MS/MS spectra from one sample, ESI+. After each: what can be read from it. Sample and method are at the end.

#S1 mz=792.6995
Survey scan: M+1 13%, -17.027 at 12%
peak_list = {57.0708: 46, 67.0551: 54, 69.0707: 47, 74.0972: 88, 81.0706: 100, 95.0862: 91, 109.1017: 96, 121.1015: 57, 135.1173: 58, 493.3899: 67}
Small ions: 109.1017 C8H13+, 95.0862 C7H11+, 81.0706 C6H9+, 74.0972 C4H12N+, 69.0707 C5H9+, 67.0551 C5H7+. Elutes at 998 s. Energy setting: 27.5.

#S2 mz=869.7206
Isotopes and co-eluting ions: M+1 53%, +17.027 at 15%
peak_list = {81.0707: (5, "C6H9+"), 95.0862: (6, "C7H11+"), 109.1017: (4, "C8H13+"), 293.2095: (8, "C16H30NaO3+"), 321.2407: (18, "C18H34NaO3+"), 587.4656: (14, "C35H64NaO5+"), 613.4808: 21, 615.4961: 4, 641.5124: (8, "C39H70NaO5+"), 869.7243: (100, "C53H98NaO7+ (precursor)")}
Composition C53H98NaO7+; not identified further. Class: Glycerolipids. Elutes at 1000 s. Energy setting: 27.5.

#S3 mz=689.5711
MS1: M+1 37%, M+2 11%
peak_list = {57.0708: (14, "C4H9+"), 71.0499: (11, "C4H7O+"), 95.0862: (11, "C7H11+"), 383.3163: 17, 405.2978: 12, 411.3479: 31, 433.3294: (21, "C25H46NaO4+"), 579.5364: 25, 601.5187: (12, "C37H70NaO4+ (loss of C4H8O2)"), 689.5703: (100, "C41H78NaO6+ (precursor)")}
Likely formula C41H78O6 ([M+Na]+, ion C41H78NaO6+). Class: Glycerolipids. Elutes at 1015 s. Energy setting: 27.5.

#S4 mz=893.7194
peak_list = {67.0550: (17, "C5H7+"), 81.0706: (27, "C6H9+"), 95.0862: (30, "C7H11+"), 109.1017: (19, "C8H13+"), 317.2093: (26, "C18H30NaO3+"), 575.5046: 19, 576.5081: 33, 611.4659: (17, "C37H64NaO5+"), 637.4814: (24, "C39H66NaO5+"), 893.7220: (100, "C55H98NaO7+ (precursor)")}
Ion formula probably C55H98NaO7+. The spectrum may be mixed. Elutes at 1016 s. Energy setting: 27.5.

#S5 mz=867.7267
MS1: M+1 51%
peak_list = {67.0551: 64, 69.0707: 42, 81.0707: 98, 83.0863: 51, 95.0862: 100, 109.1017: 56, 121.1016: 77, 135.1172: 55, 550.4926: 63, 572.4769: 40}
Ion formula probably C55H96NO6+. Elutes at 1019 s. Energy setting: 27.5.

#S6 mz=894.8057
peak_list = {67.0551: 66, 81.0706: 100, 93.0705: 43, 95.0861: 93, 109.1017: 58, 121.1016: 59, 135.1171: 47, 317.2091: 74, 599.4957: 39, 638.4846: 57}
Ion formula probably C55H106NO7+. The spectrum may be mixed. Elutes at 1023 s. Energy setting: 27.5.

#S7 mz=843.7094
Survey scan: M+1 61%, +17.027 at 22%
peak_list = {67.0550: (4, "C5H7+"), 71.0863: (4, "C5H11+"), 81.0706: (6, "C6H9+"), 95.0861: (7, "C7H11+"), 109.1017: (4, "C8H13+"), 293.2092: (9, "C16H30NaO3+"), 321.2405: (34, "C18H34NaO3+"), 587.4658: (34, "C35H64NaO5+"), 615.4969: (14, "C37H68NaO5+"), 843.7063: (100, "C51H96NaO7+ (precursor)")}
Ion formula probably C51H96NaO7+. Elutes at 1028 s. Energy setting: 27.5.

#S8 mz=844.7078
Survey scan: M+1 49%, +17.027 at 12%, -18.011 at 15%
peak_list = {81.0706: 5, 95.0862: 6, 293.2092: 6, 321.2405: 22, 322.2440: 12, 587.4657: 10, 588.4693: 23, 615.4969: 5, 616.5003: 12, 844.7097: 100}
Small ions: 95.0862 C7H11+, 81.0706 C6H9+. Elutes at 1033 s. Energy setting: 27.5.

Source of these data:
Sample origin: Homo sapiens
Acquired on: Thermo Q Exactive Orbitrap
Study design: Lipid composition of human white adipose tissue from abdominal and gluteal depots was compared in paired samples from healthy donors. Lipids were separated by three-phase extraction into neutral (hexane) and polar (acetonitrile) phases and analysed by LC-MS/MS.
Clinical group: healthy
Material: adipose tissue
Extract: hexane phase (neutral lipids)
This injection: extraction phase: HEX; sample source: Abdominal WAT
Data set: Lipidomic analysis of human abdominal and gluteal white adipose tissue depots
